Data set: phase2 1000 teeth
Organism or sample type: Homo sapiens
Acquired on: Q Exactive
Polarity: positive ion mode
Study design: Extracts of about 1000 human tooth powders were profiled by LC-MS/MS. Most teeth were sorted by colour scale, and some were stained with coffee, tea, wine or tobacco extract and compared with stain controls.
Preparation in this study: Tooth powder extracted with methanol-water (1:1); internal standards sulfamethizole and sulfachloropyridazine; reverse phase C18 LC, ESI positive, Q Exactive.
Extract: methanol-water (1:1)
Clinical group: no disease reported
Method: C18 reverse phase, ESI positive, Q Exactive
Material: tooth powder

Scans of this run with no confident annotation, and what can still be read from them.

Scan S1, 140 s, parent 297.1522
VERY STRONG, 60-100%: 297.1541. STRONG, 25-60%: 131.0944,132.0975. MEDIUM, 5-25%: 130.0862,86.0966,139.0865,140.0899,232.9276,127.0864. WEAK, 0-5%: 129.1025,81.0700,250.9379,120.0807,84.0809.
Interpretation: By mass alone: 130.0862 C6H12NO2+, 129.1025 C6H13N2O+, 86.0966 C5H12N+, 84.0809 C5H10N+, 81.0700 C6H9+.

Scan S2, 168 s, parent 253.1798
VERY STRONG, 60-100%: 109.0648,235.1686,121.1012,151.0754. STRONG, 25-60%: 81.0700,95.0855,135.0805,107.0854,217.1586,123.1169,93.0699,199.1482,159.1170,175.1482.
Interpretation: Neutral losses: H2O to 235.1686, 2 H2O to 217.1586, 3 H2O to 199.1482. By mass alone: 135.0805 C9H11O+, 123.1169 C9H15+, 121.1012 C9H13+, 109.0648 C7H9O+, 107.0854 C8H11+, 95.0855 C7H11+, 93.0699 C7H9+, 81.0700 C6H9+.

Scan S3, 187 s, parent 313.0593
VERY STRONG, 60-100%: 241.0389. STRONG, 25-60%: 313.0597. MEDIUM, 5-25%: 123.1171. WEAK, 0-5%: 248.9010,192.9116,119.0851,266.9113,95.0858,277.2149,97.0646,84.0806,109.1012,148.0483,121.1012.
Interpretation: Candidate ion formulas, none certain: C10H19O7P2+, score 0.33.
